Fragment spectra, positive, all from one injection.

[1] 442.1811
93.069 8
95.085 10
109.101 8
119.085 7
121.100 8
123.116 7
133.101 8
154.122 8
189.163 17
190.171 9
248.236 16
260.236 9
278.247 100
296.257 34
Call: Fragments with one fitting formula: 154.122 C9H16NO+, 133.101 C10H13+, 123.116 C9H15+, 121.100 C9H13+, 119.085 C9H11+, 109.101 C8H13+, 95.085 C7H11+, 93.069 C7H9+. Elutes at 466 s.

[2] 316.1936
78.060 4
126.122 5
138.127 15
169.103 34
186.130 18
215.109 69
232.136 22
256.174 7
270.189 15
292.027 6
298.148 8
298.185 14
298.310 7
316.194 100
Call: C16H30NO3S+; most likely C16H29NO3S as [M+H]+. No structure assigned. Estimated probability 0.85. Elutes at 532 s.
Peak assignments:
  316.194: C16H30NO3S+ precursor
  270.189: C15H28NOS+ (loss of CH2O2)
  232.136: C11H22NO2S+ (loss of C5H8O)
  215.109: C11H19O2S+
  186.130: C10H20NS+
  169.103: C10H17S+
  138.127: C9H16N+

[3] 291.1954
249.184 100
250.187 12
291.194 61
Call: Ion formula C18H27O3+; adduct and structure open. This scan alone may not settle the call. Estimated probability 0.98. Elutes at 548 s.
Peak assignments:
  291.194: C18H27O3+ precursor
  249.184: C16H25O2+ (loss of C2H2O)

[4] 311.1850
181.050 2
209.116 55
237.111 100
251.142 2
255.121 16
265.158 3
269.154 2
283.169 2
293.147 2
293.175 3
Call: C17H27O5+; most likely C17H26O5 as [M+H]+. No structure assigned. Estimated probability 0.82. Elutes at 497 s.
Peak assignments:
  255.121: C13H19O5+ (loss of C4H8)
  237.111: C13H17O4+ (loss of C4H10O)
  209.116: C12H17O3+

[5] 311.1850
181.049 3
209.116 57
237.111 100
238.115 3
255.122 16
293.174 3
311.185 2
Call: C17H27O5+; most likely C17H26O5 as [M+H]+. No structure assigned. Estimated probability 0.83. Elutes at 484 s.
Peak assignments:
  311.185: C17H27O5+ precursor
  255.122: C13H19O5+ (loss of C4H8)
  237.111: C13H17O4+ (loss of C4H10O)
  209.116: C12H17O3+

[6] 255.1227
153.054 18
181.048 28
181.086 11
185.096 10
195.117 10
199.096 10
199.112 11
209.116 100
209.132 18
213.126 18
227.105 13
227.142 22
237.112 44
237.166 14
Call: C13H19O5+; most likely C13H18O5 as [M+H]+. No structure assigned. Estimated probability 0.88. Elutes at 486 s.
Peak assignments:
  237.112: C13H17O4+ (loss of H2O)
  209.116: C12H17O3+ (loss of CH2O2)
  199.096: C10H15O4+ (loss of C3H4O)
  181.086: C10H13O3+ (loss of C3H6O2)
  181.048: C9H9O4+ (loss of C4H10O)
  153.054: C8H9O3+

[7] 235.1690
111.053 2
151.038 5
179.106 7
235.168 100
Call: Best ion formula, uncertain: C15H23O2+. Elutes at 588 s.

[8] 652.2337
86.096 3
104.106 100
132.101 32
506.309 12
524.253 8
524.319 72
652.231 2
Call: Fragments with one fitting formula: 132.101 C6H14NO2+, 104.106 C5H14NO+. Elutes at 445 s.

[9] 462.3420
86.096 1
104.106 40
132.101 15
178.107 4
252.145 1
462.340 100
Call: Tentatively LDGCC 14:0, CCCCCCCCCCCCCC(=O)OCC(O)COC(OCC[N+](C)(C)C)C(=O)[O-] or a related isomer (C24H47NO7, [M+H]+). Estimated probability 0.63. Elutes at 511 s.
Peak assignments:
  462.340: C24H48NO7+ precursor
  178.107: C7H16NO4+
  132.101: C6H14NO2+
  104.106: C5H14NO+
Ranked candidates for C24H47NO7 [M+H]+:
  LDGCC 14:0, CCCCCCCCCCCCCC(=O)OCC(O)COC(OCC[N+](C)(C)C)C(=O)[O-]: 63%
  something else: 37%

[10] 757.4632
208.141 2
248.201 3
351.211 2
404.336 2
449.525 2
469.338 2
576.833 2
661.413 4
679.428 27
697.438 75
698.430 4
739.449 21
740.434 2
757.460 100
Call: C42H65N2O10+; most likely C42H64N2O10 as [M+H]+. No structure assigned. Estimated probability 0.72. Elutes at 482 s.
Peak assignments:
  757.460: C42H65N2O10+ precursor
  739.449: C42H63N2O9+ (loss of H2O)
  697.438: C40H61N2O8+ (loss of C2H4O2)
  679.428: C40H59N2O7+ (loss of C2H6O3)
Ranked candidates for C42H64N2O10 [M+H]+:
  CNCCNCC1(O)C2OC(=O)C=C2C2C(CC3(O)C2(C)CCC2C3(O)CC3CC(C(C)C4CCCC4)CCC4C(O)CCC2(C=O)C34OC(C)=O)C1O (in silico): 5%
  CNCCNCC1(O)C2OC(=O)C=C2C2C(CC3(OC(C)=O)C2(C)CCC2C3(O)CC3CC(C(C)C4CCCC4)CCC4C(O)CCC2(C=O)C34O)C1O (in silico): 3%
  CNCCNCC1(O)C2OC(=O)C=C2C2C(CC3(O)C2(C)CCC2C3(O)CC3CC(C(C)C4CCCC4)CCC4C(OC(C)=O)CCC2(C=O)C34O)C1O (in silico): 3%
  something else: 89%

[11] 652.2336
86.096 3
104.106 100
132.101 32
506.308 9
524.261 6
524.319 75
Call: Fragments with one fitting formula: 132.101 C6H14NO2+, 104.106 C5H14NO+. Elutes at 447 s.

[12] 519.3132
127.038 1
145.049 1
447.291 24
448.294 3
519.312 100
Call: C24H48NaO10+; most likely C24H48O10 as [M+Na]+. No structure assigned. Estimated probability 0.76. Elutes at 431 s.
Peak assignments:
  519.312: C24H48NaO10+ precursor
  447.291: C21H44NaO8+ (loss of C3H4O2)
  127.038: C6H7O3+
Ranked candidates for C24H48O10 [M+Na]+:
  CCCCCCCOCCOCCOCCOCCOCCOCCOCCOCCC(=O)O: 49%
  something else: 51%

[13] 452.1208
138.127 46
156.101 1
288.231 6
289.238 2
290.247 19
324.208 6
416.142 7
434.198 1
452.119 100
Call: Losses from the precursor: HCl to 416.142. Fragments with one fitting formula: 138.127 C9H16N+. Elutes at 423 s.

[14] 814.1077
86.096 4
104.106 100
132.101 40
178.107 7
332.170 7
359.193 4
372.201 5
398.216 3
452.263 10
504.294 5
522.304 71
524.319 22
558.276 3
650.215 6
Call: Fragments with one fitting formula: 132.101 C6H14NO2+, 104.106 C5H14NO+. Elutes at 470 s.

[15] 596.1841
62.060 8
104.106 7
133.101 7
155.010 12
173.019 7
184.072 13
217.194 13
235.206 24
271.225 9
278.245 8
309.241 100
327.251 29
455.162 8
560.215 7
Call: Fragments with one fitting formula: 133.101 C10H13+, 104.106 C5H14NO+, 62.060 C2H8NO+. Elutes at 482 s.

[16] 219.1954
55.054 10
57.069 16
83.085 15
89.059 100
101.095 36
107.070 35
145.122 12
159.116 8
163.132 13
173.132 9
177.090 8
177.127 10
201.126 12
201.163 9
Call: Tentatively 1-[2-(2-butoxyethoxy)ethoxy]butane, CCCCOCCOCCOCCCC or a related isomer (C12H26O3, [M+H]+). Likely class: Organooxygen compounds. Estimated probability 0.50. Elutes at 535 s.
Peak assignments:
  163.132: C8H19O3+ (loss of C4H8)
  145.122: C8H17O2+ (loss of C4H10O)
  107.070: C4H11O3+
  101.095: C6H13O+
  83.085: C6H11+
  57.069: C4H9+
  55.054: C4H7+

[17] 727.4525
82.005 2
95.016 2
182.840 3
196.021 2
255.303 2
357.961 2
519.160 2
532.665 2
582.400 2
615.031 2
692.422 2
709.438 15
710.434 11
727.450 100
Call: Best ion formula, uncertain: C41H63N2O9+. This scan alone may not settle the call. Elutes at 438 s.

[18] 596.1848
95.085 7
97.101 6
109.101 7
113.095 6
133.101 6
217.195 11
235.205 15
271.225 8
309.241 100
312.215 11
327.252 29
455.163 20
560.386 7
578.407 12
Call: Losses from the precursor: C2H8NO4P to 455.163. Fragments with one fitting formula: 133.101 C10H13+, 113.095 C7H13O+, 109.101 C8H13+, 97.101 C7H13+, 95.085 C7H11+. Elutes at 473 s.

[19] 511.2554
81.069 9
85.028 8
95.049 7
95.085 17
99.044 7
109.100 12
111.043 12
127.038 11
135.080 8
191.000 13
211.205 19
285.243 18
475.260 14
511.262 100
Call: Fragments with one fitting formula: 135.080 C9H11O+, 127.038 C6H7O3+, 109.100 C8H13+, 99.044 C5H7O2+, 95.085 C7H11+, 95.049 C6H7O+, 85.028 C4H5O2+, 81.069 C6H9+. Elutes at 529 s.

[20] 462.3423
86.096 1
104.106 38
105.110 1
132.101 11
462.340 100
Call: Tentatively LDGCC 14:0, CCCCCCCCCCCCCC(=O)OCC(O)COC(OCC[N+](C)(C)C)C(=O)[O-] or a related isomer (C24H47NO7, [M+H]+). Estimated probability 0.63. Elutes at 521 s.
Peak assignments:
  462.340: C24H48NO7+ precursor
  132.101: C6H14NO2+
  104.106: C5H14NO+
Ranked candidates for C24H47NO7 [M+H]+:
  LDGCC 14:0, CCCCCCCCCCCCCC(=O)OCC(O)COC(OCC[N+](C)(C)C)C(=O)[O-]: 63%
  something else: 37%

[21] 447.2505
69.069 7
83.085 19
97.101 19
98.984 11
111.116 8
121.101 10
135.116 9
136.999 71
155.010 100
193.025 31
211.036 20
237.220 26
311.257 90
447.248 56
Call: Best ion formula, uncertain: C22H40O7P+. Likely class: Glycerophospholipids. Estimated probability 0.78. Elutes at 600 s.
Peak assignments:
  447.248: C22H40O7P+ precursor
  311.257: C19H35O3+
  237.220: C16H29O+
  211.036: C6H12O6P+
  193.025: C6H10O5P+
  155.010: C3H8O5P+
  136.999: C3H6O4P+
  135.116: C10H15+
  121.101: C9H13+
  111.116: C8H15+
  98.984: H4O4P+
  97.101: C7H13+
  83.085: C6H11+
  69.069: C5H9+

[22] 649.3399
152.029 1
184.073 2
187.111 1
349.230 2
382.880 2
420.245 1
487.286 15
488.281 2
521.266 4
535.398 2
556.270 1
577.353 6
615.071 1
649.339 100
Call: Best ion formula, uncertain: C29H54NaO14+. Elutes at 514 s.
Peak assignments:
  649.339: C29H54NaO14+ precursor
  577.353: C27H54NaO11+ (loss of C2O3)
  487.286: C23H44NaO9+
  187.111: C13H15O+
  184.073: C9H12O4+•

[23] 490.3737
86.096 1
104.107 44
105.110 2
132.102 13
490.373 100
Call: [M+H]+ of C26H51NO7; probably LDGCC 16:0, CCCCCCCCCCCCCCCC(=O)OCC(O)COC(OCC[N+](C)(C)C)C(=O)[O-] or a near isomer. Estimated probability 0.84. Elutes at 552 s.
Peak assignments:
  490.373: C26H52NO7+ precursor
  132.102: C6H14NO2+
  104.107: C5H14NO+
Ranked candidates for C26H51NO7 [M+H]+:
  LDGCC 16:0, CCCCCCCCCCCCCCCC(=O)OCC(O)COC(OCC[N+](C)(C)C)C(=O)[O-]: 84%
  something else: 16%

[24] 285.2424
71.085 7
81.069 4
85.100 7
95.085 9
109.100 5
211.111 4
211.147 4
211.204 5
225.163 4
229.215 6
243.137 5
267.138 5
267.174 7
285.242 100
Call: Ion formula C17H33O3+; adduct and structure open. Elutes at 548 s.

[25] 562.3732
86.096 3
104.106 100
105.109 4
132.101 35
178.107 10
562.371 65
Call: Tentatively LDGCC 22:6, CCC=CCC=CCC=CCC=CCC=CCC=CCCC(=O)OCC(O)COC(OCC[N+](C)(C)C)C(=O)[O-] or a related isomer (C32H51NO7, [M+H]+). Estimated probability 0.66. Elutes at 531 s.
Peak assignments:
  562.371: C32H52NO7+ precursor
  178.107: C7H16NO4+
  132.101: C6H14NO2+
  104.106: C5H14NO+
Ranked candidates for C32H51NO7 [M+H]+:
  LDGCC 22:6, CCC=CCC=CCC=CCC=CCC=CCC=CCCC(=O)OCC(O)COC(OCC[N+](C)(C)C)C(=O)[O-]: 66%
  CCC=CCC=CCC=CCC=CCC=CCC=CCCC(=O)OC(CO)COC(OCC[N+](C)(C)C)C(=O)[O-] (in silico): 3%
  something else: 31%

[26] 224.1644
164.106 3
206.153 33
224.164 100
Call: C13H22NO2+; most likely C13H21NO2 as [M+H]+. No structure assigned. Estimated probability 0.87. Elutes at 424 s.
Peak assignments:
  224.164: C13H22NO2+ precursor
  206.153: C13H20NO+ (loss of H2O)
  164.106: C10H14NO+ (loss of C3H8O)

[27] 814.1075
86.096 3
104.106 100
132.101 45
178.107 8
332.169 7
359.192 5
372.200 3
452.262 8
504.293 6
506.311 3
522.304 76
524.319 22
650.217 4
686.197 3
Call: Fragments with one fitting formula: 132.101 C6H14NO2+, 104.106 C5H14NO+. Elutes at 468 s.

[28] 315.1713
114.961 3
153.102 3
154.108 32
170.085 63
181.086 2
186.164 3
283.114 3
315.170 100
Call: Fragments with one fitting formula: 154.108 C6H12N5+, 153.102 C8H13N2O+. Elutes at 559 s.

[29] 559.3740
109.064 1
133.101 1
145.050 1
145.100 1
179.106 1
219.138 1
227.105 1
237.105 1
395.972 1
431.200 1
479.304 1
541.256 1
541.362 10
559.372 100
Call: Best ion formula, uncertain: C32H51N2O6+. Estimated probability 0.59. Elutes at 425 s.
Peak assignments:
  559.372: C32H51N2O6+ precursor
  541.362: C32H49N2O5+ (loss of H2O)
  227.105: C15H15O2+
  219.138: C14H19O2+
  179.106: C11H15O2+
  145.100: C11H13+
  145.050: C6H9O4+
  133.101: C10H13+
  109.064: C7H9O+

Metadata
Source given for the study: environmental samples
Instrument: LTQ Orbitrap Elite
Site: Imperial Beach
Setting: pier ocean water
Material: seawater or river water
Extract: PPL solid-phase extraction
Latitude and longitude as deposited: 32.58 N, 117.14 W
Method: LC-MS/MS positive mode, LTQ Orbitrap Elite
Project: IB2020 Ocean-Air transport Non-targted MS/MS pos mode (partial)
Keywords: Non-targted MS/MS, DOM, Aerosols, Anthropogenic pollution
